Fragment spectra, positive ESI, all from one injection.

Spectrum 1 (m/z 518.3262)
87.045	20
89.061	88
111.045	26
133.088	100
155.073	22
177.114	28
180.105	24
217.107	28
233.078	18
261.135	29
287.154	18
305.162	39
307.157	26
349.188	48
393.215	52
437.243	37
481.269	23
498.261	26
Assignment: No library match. Formula: undetermined. Fragments with one fitting formula: 111.045 C6H7O2+, 89.061 C4H9O2+, 87.045 C4H7O2+. Often a marker: 89.061 (polyethylene glycol unit); isomers are possible. Retention 219 s.

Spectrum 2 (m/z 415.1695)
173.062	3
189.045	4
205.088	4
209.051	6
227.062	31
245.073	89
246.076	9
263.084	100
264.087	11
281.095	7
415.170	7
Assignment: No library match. Tentative formulas, best first: C22H27N2O4S+, score 0.36. Retention 210 s.

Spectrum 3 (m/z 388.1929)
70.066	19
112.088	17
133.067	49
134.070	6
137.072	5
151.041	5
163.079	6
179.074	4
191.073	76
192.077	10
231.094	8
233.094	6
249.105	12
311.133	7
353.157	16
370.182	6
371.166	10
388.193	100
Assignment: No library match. Formula: undetermined. Mass differences fit NH3 to 371.166, H2O + NH3 to 353.157. Fragments with one fitting formula: 70.066 C4H8N+. Often a marker: 70.066 (proline immonium); isomers are possible. Retention 216 s.

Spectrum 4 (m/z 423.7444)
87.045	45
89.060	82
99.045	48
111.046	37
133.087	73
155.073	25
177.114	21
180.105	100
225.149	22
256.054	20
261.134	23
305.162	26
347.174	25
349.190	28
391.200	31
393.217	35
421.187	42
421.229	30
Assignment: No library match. Formula: undetermined. Fragments with one fitting formula: 89.060 C4H9O2+, 87.045 C4H7O2+. Often a marker: 89.060 (polyethylene glycol unit); isomers are possible. Retention 218 s.

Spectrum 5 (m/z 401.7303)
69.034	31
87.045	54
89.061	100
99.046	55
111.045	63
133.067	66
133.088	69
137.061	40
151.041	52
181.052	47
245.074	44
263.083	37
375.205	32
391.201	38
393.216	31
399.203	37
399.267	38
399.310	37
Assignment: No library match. Formula: undetermined. Fragments with one fitting formula: 111.045 C6H7O2+, 89.061 C4H9O2+. Often a marker: 89.061 (polyethylene glycol unit); isomers are possible. Retention 215 s.

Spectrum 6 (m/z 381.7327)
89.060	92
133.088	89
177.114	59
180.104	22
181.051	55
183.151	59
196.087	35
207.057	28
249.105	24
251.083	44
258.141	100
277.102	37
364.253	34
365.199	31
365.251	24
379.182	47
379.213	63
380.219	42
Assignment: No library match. Formula: undetermined. Fragments with one fitting formula: 89.060 C4H9O2+. Often a marker: 89.060 (polyethylene glycol unit); isomers are possible. Retention 216 s.

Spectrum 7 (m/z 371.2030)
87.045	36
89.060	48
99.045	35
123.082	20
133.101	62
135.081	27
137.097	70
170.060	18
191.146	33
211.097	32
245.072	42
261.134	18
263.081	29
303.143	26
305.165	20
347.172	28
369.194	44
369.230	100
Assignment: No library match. Formula: undetermined. Fragments with one fitting formula: 135.081 C9H11O+, 133.101 C10H13+, 89.060 C4H9O2+, 87.045 C4H7O2+. Often a marker: 89.060 (polyethylene glycol unit); isomers are possible. Retention 210 s.

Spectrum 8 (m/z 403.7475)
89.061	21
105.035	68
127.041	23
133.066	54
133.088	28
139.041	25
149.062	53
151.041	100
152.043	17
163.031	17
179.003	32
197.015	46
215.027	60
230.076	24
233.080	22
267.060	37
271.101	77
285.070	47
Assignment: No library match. Formula: undetermined. Fragments with one fitting formula: 89.061 C4H9O2+. Often a marker: 89.061 (polyethylene glycol unit); isomers are possible. Retention 220 s.

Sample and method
Source: Homo sapiens
Instrument: impact
This injection: clinical group: healthy; material: feces; extract: methanol-water (1:1); method: C18 reverse phase, positive ESI, Bruker Maxis Impact
Title: SEED Grants - - Fecal
Repository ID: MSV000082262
